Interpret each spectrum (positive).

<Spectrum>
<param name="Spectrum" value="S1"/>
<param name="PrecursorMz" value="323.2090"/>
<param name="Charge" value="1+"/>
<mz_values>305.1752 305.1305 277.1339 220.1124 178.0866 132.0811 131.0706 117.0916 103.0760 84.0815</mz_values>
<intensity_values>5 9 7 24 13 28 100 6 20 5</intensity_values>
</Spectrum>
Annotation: Small ions: 132.0811 C9H10N+, 131.0706 C6H11O3+, 117.0916 C6H13O2+, 103.0760 C5H11O2+. Observed at 4.8 min.

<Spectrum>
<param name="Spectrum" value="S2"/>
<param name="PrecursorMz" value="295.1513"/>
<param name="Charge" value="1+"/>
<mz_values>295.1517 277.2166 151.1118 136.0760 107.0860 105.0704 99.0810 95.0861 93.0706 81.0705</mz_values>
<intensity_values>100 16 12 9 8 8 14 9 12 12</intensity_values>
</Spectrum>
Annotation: Small ions: 136.0760 C8H10NO+, 107.0860 C8H11+, 105.0704 C8H9+, 99.0810 C6H11O+, 95.0861 C7H11+, 93.0706 C7H9+, 81.0705 C6H9+. Observed at 5.0 min.

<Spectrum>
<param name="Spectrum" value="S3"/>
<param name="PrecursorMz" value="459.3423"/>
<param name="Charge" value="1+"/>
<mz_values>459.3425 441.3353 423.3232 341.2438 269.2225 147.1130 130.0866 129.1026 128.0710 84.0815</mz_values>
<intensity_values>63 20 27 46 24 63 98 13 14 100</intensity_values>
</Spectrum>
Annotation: C24H47N2O6+; most likely C24H46N2O6 as [M+H]+. No structure assigned. Observed at 5.1 min.
Assigned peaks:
- 84.0815: C5H10N+
- 128.0710: C6H10NO2+
- 129.1026: C6H13N2O+
- 130.0866: C6H12NO2+
- 147.1130: C6H15N2O2+
- 269.2225: C15H29N2O2+
- 341.2438: C18H33N2O4+
- 423.3232: C24H43N2O4+
- 441.3353: C24H45N2O5+
- 459.3425: precursor

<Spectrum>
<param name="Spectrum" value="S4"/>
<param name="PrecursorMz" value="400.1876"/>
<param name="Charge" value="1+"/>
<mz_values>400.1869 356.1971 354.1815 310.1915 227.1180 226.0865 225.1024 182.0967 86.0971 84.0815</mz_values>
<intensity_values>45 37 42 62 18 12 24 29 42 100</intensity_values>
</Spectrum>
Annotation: Tentative composition C21H26N3O5+. Observed at 4.6 min.
Assigned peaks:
- 84.0815: C5H10N+
- 86.0971: C5H12N+
- 182.0967: C13H12N+
- 225.1024: C14H13N2O+
- 226.0865: C14H12NO2+
- 227.1180: C14H15N2O+
- 310.1915: C19H24N3O+
- 354.1815: C20H24N3O3+
- 356.1971: C20H26N3O3+
- 400.1869: precursor

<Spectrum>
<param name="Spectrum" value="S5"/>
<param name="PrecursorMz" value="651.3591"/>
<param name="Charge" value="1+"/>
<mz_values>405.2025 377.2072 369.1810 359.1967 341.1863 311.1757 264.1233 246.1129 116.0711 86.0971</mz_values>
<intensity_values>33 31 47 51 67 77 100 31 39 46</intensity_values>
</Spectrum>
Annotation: C32H51N4O10+; most likely C32H50N4O10 as [M+H]+. No structure assigned. Class: Carboxylic acids and derivatives. Observed at 4.9 min.
Assigned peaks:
- 86.0971: C5H12N+
- 116.0711: C5H10NO2+
- 246.1129: C14H16NO3+
- 264.1233: C14H18NO4+
- 311.1757: C19H23N2O2+
- 341.1863: C20H25N2O3+
- 359.1967: C20H27N2O4+
- 369.1810: C21H25N2O4+
- 377.2072: C20H29N2O5+
- 405.2025: C21H29N2O6+

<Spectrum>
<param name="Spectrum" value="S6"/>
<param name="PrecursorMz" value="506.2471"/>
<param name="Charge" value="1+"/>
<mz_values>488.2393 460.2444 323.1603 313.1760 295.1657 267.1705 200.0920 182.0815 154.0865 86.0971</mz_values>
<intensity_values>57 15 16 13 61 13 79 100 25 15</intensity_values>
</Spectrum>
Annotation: C25H36N3O8+; most likely C25H35N3O8 as [M+H]+. No structure assigned. Class: Carboxylic acids and derivatives. Observed at 4.8 min.
Assigned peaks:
- 86.0971: C5H12N+
- 154.0865: C8H12NO2+
- 182.0815: C9H12NO3+
- 200.0920: C9H14NO4+
- 267.1705: C14H23N2O3+
- 295.1657: C15H23N2O4+
- 313.1760: C15H25N2O5+
- 323.1603: C16H23N2O5+
- 460.2444: C24H34N3O6+
- 488.2393: C25H34N3O7+

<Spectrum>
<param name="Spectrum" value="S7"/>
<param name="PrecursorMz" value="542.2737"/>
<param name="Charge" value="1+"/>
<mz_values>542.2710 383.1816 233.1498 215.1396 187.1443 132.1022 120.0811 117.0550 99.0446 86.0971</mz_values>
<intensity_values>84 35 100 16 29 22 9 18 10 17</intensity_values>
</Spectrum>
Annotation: C25H40N3O10+; most likely C25H39N3O10 as [M+H]+. No structure assigned. Observed at 4.7 min.
Assigned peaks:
- 86.0971: C5H12N+
- 99.0446: C5H7O2+
- 117.0550: C5H9O3+
- 120.0811: C8H10N+
- 132.1022: C6H14NO2+
- 187.1443: C9H19N2O2+
- 215.1396: C10H19N2O3+
- 233.1498: C10H21N2O4+
- 383.1816: C18H27N2O7+
- 542.2710: precursor

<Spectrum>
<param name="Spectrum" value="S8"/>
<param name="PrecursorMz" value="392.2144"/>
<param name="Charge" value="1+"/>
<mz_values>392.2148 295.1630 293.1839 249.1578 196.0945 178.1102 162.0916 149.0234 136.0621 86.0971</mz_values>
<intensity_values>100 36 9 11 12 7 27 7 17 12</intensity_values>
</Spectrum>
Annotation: Tentative composition C18H31N3NaO5+. A better scan would help confirm this. Observed at 4.6 min.
Assigned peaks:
- 86.0971: C5H12N+
- 149.0234: C8H5O3+
- 162.0916: C10H12NO+
- 178.1102: C10H14N2O+•
- 196.0945: C8H15NNaO3+
- 249.1578: C12H22N2NaO2+
- 293.1839: C14H26N2NaO3+
- 295.1630: C13H24N2NaO4+
- 392.2148: precursor

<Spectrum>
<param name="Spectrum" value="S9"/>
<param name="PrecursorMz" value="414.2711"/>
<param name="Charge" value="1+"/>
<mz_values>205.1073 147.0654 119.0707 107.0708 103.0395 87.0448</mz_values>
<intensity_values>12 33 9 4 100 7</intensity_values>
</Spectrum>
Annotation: Tentative composition C18H40NO9+. Observed at 4.8 min.
Assigned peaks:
- 87.0448: C4H7O2+
- 103.0395: C4H7O3+
- 107.0708: C4H11O3+
- 119.0707: C5H11O3+
- 147.0654: C6H11O4+
- 205.1073: C9H17O5+

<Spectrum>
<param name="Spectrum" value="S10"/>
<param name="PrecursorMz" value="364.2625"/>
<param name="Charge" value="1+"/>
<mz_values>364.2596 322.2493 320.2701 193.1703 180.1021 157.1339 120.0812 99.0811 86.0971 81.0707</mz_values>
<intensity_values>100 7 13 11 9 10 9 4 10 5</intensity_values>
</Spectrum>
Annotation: Small ions: 157.1339 C8H17N2O+, 120.0812 C8H10N+, 99.0811 C6H11O+, 86.0971 C5H12N+, 81.0707 C6H9+. Observed at 4.8 min.

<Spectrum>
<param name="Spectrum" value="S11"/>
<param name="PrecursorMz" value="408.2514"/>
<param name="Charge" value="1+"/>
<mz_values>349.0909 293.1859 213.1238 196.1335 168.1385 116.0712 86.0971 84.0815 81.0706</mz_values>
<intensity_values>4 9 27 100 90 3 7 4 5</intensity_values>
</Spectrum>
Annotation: C21H34N3O5+; most likely C21H33N3O5 as [M+H]+. No structure assigned. Observed at 4.9 min.
Assigned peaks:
- 81.0706: C6H9+
- 86.0971: C5H12N+
- 168.1385: C10H18NO+
- 196.1335: C11H18NO2+
- 213.1238: C10H17N2O3+
- 293.1859: C16H25N2O3+

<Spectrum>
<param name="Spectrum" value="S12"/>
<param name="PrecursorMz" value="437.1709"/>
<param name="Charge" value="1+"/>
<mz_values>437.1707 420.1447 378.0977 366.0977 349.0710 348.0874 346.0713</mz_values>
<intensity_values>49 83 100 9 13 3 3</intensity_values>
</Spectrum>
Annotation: Precursor loses NH3 to 420.1447, C3H9N to 378.0977. Ranked ion formulas (unconfirmed): C24H25N2O6+, score 0.67; C16H29N4O8S+, score 0.30. If C24H25N2O6+: fragments: 420.1447 C24H22NO6+, 378.0977 C21H16NO6+, 366.0977 C20H16NO6+, 349.0710 C20H13O6+. Observed at 4.9 min.

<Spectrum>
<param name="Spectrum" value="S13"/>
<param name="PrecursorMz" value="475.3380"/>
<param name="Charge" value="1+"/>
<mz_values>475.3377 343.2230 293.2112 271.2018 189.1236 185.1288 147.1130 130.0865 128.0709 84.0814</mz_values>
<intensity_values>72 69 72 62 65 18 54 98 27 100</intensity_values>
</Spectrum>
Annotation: Tentative composition C24H47N2O7+. Observed at 5.0 min.
Assigned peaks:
- 84.0814: C5H10N+
- 128.0709: C6H10NO2+
- 130.0865: C6H12NO2+
- 147.1130: C6H15N2O2+
- 185.1288: C9H17N2O2+
- 189.1236: C8H17N2O3+
- 271.2018: C14H27N2O3+
- 343.2230: C17H31N2O5+
- 475.3377: precursor

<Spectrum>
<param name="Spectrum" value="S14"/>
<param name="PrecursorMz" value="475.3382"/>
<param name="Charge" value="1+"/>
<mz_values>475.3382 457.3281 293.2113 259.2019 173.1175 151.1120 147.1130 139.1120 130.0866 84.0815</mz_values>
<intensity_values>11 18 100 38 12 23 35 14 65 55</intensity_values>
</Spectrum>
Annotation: Precursor loses H2O to 457.3281. Small ions: 173.1175 C9H17O3+, 151.1120 C10H15O+, 147.1130 C6H15N2O2+, 139.1120 C9H15O+, 130.0866 C6H12NO2+, 84.0815 C5H10N+. Observed at 4.6 min.

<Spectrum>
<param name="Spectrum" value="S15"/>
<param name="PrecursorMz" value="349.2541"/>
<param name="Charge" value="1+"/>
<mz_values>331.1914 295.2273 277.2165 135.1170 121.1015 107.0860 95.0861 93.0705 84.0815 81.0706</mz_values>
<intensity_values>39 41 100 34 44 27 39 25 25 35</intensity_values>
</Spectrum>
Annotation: Small ions: 135.1170 C10H15+, 121.1015 C9H13+, 107.0860 C8H11+, 95.0861 C7H11+, 93.0705 C7H9+, 84.0815 C5H10N+, 81.0706 C6H9+. Observed at 5.0 min.

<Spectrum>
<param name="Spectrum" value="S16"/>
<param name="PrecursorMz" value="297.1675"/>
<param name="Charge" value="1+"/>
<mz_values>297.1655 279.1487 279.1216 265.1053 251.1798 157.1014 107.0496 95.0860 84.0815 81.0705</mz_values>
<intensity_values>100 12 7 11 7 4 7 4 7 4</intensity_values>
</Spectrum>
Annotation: Small ions: 157.1014 C12H13+, 95.0860 C7H11+, 84.0815 C5H10N+, 81.0705 C6H9+. Observed at 5.0 min.

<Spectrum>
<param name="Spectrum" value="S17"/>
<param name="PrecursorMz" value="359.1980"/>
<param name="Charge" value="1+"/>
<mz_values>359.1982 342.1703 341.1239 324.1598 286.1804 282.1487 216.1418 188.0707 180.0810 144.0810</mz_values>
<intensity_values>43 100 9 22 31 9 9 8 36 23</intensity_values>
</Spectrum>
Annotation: C20H27N2O4+; most likely C20H26N2O4 as [M+H]+. No structure assigned. Observed at 5.0 min.
Possible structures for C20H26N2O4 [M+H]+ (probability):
- O=C(O)CCCCCCCC1NC(C(=O)O)Cc2c1[nH]c1ccccc21 (in silico), p=0.17
- none of these, p=0.83
Assigned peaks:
- 144.0810: C10H10N+
- 180.0810: C13H10N+
- 188.0707: C11H10NO2+
- 282.1487: C18H20NO2+
- 286.1804: C18H24NO2+
- 324.1598: C20H22NO3+
- 342.1703: C20H24NO4+
- 359.1982: precursor

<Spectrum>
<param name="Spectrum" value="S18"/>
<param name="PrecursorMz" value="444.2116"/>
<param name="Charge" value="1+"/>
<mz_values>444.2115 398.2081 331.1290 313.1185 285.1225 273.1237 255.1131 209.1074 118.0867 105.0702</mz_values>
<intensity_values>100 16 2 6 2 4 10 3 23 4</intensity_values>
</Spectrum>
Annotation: Tentative composition C23H30N3O6+. Class: Carboxylic acids and derivatives. Observed at 4.9 min.
Possible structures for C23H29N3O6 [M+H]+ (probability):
- CC(C)CC(NC(Cc1cncn1C(Cc1ccccc1)C1=COCO1)C(=O)O)C(=O)O, p=0.50
- none of these, p=0.50
Assigned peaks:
- 105.0702: C8H9+
- 118.0867: C5H12NO2+
- 209.1074: C14H13N2+
- 255.1131: C15H15N2O2+
- 273.1237: C15H17N2O3+
- 313.1185: C17H17N2O4+
- 331.1290: C17H19N2O5+
- 398.2081: C22H28N3O4+
- 444.2115: precursor

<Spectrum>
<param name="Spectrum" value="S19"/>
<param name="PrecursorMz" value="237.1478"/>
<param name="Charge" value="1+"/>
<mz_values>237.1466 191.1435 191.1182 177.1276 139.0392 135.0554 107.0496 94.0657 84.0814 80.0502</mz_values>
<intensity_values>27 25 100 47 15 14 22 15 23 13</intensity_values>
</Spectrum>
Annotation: Precursor loses CH2O2 to 191.1435, C2H4O2 to 177.1276. Small ions: 139.0392 C7H7O3+, 107.0496 C7H7O+, 84.0814 C5H10N+. Observed at 5.0 min.

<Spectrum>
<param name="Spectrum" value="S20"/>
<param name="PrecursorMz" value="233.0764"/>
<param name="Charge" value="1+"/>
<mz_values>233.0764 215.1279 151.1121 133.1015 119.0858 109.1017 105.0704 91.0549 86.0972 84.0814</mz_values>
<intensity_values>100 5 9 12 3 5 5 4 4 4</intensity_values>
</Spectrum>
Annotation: Small ions: 133.1015 C10H13+, 119.0858 C9H11+, 105.0704 C8H9+, 91.0549 C7H7+. Observed at 4.6 min.

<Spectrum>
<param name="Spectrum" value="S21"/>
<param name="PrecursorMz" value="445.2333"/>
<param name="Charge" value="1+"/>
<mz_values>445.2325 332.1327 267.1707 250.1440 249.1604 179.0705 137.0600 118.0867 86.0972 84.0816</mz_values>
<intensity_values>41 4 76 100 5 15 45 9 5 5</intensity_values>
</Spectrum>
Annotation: [M+H]+ of C24H32N2O6; best candidate, uncertain: JBIR-94, COc1cc(CCC(=O)NCCCCNC(=O)CCc2ccc(O)c(OC)c2)ccc1O. Class: Phenols. Observed at 4.7 min.
Possible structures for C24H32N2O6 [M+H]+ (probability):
- JBIR-94, COc1cc(CCC(=O)NCCCCNC(=O)CCc2ccc(O)c(OC)c2)ccc1O, p=0.66
- none of these, p=0.34
Assigned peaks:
- 84.0816: C5H10N+
- 86.0972: C5H12N+
- 118.0867: C5H12NO2+
- 137.0600: C8H9O2+
- 179.0705: C10H11O3+
- 249.1604: C14H21N2O2+
- 250.1440: C14H20NO3+
- 267.1707: C14H23N2O3+
- 445.2325: precursor

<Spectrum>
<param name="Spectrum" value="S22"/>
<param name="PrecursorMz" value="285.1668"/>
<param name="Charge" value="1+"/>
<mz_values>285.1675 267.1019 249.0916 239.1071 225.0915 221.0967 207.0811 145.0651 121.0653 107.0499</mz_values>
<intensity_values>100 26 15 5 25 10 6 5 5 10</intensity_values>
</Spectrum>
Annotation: No confident match or formula. Observed at 4.9 min.

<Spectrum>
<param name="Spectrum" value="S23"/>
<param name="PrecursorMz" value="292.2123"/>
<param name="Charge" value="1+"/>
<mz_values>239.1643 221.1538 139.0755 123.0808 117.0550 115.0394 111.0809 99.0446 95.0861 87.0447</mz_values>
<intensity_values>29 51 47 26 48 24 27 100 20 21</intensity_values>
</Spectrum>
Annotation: A weak lead: FA 14:1;O3, C14H26O5, [M+NH4]+. Observed at 4.7 min.
Assigned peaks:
- 87.0447: C4H7O2+
- 95.0861: C7H11+
- 99.0446: C5H7O2+
- 111.0809: C7H11O+
- 115.0394: C5H7O3+
- 117.0550: C5H9O3+
- 123.0808: C8H11O+
- 139.0755: C8H11O2+
- 221.1538: C14H21O2+
- 239.1643: C14H23O3+

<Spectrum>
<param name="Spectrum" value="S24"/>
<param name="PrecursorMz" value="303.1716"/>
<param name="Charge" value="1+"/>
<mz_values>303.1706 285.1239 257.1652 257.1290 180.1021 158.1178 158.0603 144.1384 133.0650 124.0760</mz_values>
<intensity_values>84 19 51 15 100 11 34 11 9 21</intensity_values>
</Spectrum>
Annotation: C17H23N2O3+; most likely C17H22N2O3 as [M+H]+. No structure assigned. Observed at 4.5 min.
Assigned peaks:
- 124.0760: C7H10NO+
- 133.0650: C9H9O+
- 144.1384: C8H18NO+
- 158.0603: C10H8NO+
- 158.1178: C8H16NO2+
- 180.1021: C10H14NO2+
- 257.1290: C15H17N2O2+
- 257.1652: C16H21N2O+
- 303.1706: precursor

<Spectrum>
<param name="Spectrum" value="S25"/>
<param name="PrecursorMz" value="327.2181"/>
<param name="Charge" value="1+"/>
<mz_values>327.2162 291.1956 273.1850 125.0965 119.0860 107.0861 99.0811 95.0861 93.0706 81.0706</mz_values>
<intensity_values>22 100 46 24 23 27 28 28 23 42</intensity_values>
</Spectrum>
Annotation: Small ions: 125.0965 C8H13O+, 119.0860 C9H11+, 107.0861 C8H11+, 99.0811 C6H11O+, 95.0861 C7H11+, 93.0706 C7H9+, 81.0706 C6H9+. Observed at 4.7 min.

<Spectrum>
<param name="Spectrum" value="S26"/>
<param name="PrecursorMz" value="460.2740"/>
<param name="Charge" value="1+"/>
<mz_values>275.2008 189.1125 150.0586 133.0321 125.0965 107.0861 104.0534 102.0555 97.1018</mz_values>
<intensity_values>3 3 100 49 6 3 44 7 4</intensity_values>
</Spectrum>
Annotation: Tentative composition C23H42NO6S+. A better scan would help confirm this. Observed at 4.9 min.
Assigned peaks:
- 102.0555: C4H8NO2+
- 104.0534: C4H10NS+
- 125.0965: C8H13O+
- 133.0321: C5H9O2S+
- 150.0586: C5H12NO2S+

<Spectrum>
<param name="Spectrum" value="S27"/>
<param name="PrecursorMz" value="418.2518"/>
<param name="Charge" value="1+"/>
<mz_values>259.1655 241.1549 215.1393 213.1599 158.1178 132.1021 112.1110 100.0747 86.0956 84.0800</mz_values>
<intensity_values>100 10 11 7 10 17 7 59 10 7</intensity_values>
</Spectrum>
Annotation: Small ions: 158.1178 C8H16NO2+, 132.1021 C6H14NO2+. Observed at 4.7 min.

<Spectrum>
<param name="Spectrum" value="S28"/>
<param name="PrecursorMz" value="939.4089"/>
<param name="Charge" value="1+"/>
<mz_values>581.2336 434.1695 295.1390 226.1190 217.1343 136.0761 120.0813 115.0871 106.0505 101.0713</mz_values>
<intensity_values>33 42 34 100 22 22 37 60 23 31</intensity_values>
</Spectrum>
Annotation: Small ions: 136.0761 C8H10NO+, 120.0813 C8H10N+, 115.0871 C5H11N2O+, 106.0505 C3H8NO3+, 101.0713 C4H9N2O+. Observed at 4.6 min.

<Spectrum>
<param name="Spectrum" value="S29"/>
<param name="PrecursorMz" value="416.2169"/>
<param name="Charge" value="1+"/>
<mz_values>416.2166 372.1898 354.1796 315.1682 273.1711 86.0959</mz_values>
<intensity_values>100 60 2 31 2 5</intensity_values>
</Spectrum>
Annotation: C20H31N3NaO5+; most likely C20H31N3O5 as [M+Na]+. No structure assigned. Observed at 4.7 min.
Assigned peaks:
- 86.0959: C5H12N+
- 315.1682: C16H24N2NaO3+
- 372.1898: C18H27N3NaO4+
- 416.2166: precursor

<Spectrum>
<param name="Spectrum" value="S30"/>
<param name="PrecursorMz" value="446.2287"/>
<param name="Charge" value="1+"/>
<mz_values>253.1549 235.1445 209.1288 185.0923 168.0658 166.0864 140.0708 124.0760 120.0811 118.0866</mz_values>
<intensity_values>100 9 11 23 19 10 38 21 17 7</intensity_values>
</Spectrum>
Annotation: Ranked ion formulas (unconfirmed): C23H32N3O6+, score 0.81. The first would be C23H31N3O6 as [M+H]+. If C23H32N3O6+: assigned ions: 253.1549 C13H21N2O3+, 235.1445 C13H19N2O2+, 209.1288 C11H17N2O2+, 185.0923 C8H13N2O3+, 168.0658 C8H10NO3+, 166.0864 C9H12NO2+, 140.0708 C7H10NO2+, 124.0760 C7H10NO+, 120.0811 C8H10N+, 118.0866 C5H12NO2+. Observed at 4.7 min.

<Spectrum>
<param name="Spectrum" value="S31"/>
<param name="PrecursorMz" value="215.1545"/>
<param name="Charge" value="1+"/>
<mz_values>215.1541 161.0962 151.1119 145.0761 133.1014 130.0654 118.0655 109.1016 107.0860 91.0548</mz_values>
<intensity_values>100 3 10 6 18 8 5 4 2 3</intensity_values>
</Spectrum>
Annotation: Tentative composition C14H19N2+. Observed at 5.1 min.
Assigned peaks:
- 91.0548: C7H7+
- 107.0860: C8H11+
- 109.1016: C8H13+
- 118.0655: C8H8N+
- 130.0654: C9H8N+
- 133.1014: C10H13+
- 145.0761: C9H9N2+
- 215.1541: precursor

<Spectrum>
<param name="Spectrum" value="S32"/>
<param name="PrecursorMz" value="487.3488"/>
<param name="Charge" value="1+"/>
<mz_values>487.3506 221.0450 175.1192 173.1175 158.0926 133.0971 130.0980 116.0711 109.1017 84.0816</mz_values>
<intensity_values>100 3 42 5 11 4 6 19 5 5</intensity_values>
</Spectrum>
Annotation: Small ions: 173.1175 C9H17O3+, 158.0926 C6H12N3O2+, 133.0971 C5H13N2O2+, 130.0980 C5H12N3O+, 116.0711 C5H10NO2+, 109.1017 C8H13+, 84.0816 C5H10N+. Ranked ion formulas (unconfirmed): C24H47N4O6+, score 0.14. Observed at 5.0 min.

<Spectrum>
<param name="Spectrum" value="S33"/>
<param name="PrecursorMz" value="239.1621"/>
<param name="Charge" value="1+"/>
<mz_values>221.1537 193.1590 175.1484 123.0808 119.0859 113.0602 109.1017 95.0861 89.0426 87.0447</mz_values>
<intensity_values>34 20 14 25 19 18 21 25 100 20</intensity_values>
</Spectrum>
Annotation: Small ions: 87.0447 C4H7O2+. Observed at 4.7 min.

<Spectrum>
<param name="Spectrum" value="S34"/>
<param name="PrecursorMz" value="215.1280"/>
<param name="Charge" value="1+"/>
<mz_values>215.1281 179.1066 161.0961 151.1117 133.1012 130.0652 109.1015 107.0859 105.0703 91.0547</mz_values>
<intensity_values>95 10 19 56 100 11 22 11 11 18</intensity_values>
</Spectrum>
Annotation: A weak lead: FA 11:2;O2, C11H18O4, [M+H]+. Observed at 5.0 min.
Assigned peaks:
- 91.0547: C7H7+
- 105.0703: C8H9+
- 107.0859: C8H11+
- 109.1015: C8H13+
- 133.1012: C10H13+
- 151.1117: C10H15O+
- 161.0961: C11H13O+
- 179.1066: C11H15O2+
- 215.1281: precursor

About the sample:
Source: Mus musculus
MS platform: Q Exactive
Study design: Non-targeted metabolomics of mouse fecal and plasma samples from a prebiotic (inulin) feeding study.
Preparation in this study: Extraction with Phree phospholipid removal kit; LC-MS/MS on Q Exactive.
Treatment: inulin prebiotic
Extract: Phree phospholipid removal kit
Material: feces
Data set: Plasma and Fecal Samples
